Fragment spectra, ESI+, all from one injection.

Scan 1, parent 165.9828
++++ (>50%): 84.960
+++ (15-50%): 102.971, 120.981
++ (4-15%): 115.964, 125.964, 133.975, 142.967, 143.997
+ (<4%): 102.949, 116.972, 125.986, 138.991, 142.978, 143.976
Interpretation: Likely inorganic or metal-containing ion. Estimated probability 0.80. Elutes at 6.4 min.

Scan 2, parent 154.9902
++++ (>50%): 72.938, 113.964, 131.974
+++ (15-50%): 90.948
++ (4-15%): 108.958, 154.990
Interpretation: Likely inorganic or metal-containing ion. Estimated probability 0.80. Elutes at 6.5 min.

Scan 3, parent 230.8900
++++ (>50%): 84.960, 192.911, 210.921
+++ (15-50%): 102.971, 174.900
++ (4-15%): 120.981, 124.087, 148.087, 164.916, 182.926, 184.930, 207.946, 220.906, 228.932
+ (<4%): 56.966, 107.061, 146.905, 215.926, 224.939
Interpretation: Likely inorganic or metal-containing ion. Estimated probability 0.80. Elutes at 6.3 min.

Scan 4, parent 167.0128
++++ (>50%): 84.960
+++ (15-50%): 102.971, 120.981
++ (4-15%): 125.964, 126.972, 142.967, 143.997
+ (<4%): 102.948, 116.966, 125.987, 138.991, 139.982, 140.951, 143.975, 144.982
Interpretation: Likely inorganic or metal-containing ion. Estimated probability 0.80. Elutes at 6.7 min.

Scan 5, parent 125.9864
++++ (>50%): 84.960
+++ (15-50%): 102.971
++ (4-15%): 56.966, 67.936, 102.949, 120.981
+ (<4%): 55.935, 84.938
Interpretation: Likely inorganic or metal-containing ion. Estimated probability 0.80. Elutes at 6.7 min.

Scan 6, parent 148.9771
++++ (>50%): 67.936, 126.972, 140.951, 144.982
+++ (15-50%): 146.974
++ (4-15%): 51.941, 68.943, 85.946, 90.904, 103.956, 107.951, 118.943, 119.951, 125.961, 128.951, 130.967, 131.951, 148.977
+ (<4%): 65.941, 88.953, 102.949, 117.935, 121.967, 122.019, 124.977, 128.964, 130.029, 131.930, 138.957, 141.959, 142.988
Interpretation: Likely inorganic or metal-containing ion. Estimated probability 0.80. Elutes at 6.3 min.

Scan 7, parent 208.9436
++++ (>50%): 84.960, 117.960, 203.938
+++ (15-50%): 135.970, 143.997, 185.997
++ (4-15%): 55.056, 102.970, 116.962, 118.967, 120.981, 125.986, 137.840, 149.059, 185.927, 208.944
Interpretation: Likely inorganic or metal-containing ion. Estimated probability 0.80. Elutes at 6.3 min.

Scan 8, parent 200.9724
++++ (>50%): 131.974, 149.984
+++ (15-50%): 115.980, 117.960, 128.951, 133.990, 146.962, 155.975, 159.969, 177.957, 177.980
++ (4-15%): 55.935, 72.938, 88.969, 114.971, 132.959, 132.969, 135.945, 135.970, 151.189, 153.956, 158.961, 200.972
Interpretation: Likely inorganic or metal-containing ion. Estimated probability 0.80. Elutes at 6.3 min.

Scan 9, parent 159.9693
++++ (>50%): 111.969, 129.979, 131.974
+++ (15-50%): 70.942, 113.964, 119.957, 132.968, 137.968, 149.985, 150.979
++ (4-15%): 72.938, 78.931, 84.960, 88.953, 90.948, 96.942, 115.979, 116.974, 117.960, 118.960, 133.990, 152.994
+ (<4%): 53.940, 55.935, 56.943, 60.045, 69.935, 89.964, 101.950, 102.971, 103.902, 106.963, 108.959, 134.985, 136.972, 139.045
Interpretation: Likely inorganic or metal-containing ion. Estimated probability 0.80. Elutes at 6.3 min.

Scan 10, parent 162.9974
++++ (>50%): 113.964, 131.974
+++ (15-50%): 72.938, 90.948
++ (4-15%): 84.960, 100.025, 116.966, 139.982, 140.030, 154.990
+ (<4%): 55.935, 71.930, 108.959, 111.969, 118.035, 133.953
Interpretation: Likely inorganic or metal-containing ion. Estimated probability 0.80. Elutes at 6.5 min.

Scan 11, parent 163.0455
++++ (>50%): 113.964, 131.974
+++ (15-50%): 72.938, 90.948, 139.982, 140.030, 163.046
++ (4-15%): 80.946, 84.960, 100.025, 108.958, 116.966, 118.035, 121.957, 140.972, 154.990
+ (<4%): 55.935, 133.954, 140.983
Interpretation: Likely inorganic or metal-containing ion. Estimated probability 0.80. Elutes at 6.5 min.

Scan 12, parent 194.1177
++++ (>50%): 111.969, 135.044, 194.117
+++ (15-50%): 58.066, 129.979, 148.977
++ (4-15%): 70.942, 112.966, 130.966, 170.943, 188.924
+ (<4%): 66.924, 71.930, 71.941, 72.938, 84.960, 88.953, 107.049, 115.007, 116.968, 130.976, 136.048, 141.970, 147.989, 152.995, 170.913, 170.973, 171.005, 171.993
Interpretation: C11H16NO2+; most likely C11H16NO2 as [M]+. No structure assigned. Elutes at 6.3 min.

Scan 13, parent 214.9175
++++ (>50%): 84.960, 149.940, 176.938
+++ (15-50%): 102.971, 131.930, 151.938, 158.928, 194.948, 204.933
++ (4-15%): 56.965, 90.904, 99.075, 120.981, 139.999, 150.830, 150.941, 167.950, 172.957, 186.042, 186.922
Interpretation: Likely inorganic or metal-containing ion. Estimated probability 0.80. Elutes at 6.4 min.

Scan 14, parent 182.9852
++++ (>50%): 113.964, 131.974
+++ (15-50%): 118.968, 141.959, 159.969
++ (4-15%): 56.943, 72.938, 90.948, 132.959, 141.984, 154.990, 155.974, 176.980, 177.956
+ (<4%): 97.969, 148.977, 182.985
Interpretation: Likely inorganic or metal-containing ion. Estimated probability 0.80. Elutes at 6.4 min.

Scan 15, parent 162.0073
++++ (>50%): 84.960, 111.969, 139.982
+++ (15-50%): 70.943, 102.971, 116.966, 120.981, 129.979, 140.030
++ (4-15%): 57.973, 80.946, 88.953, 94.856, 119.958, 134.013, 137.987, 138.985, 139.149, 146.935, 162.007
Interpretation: Likely inorganic or metal-containing ion. Estimated probability 0.80. Elutes at 6.5 min.

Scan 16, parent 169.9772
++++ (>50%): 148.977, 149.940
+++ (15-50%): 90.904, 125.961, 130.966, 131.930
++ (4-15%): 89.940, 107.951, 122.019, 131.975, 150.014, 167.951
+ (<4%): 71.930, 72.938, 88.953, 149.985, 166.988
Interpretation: Likely inorganic or metal-containing ion. Estimated probability 0.80. Elutes at 6.4 min.

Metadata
Species named by the depositors: Rattus norvegicus
Instrument: Q Exactive
Method: wash method
Dataset: ONR Primary - Stool and Plasma
Tags: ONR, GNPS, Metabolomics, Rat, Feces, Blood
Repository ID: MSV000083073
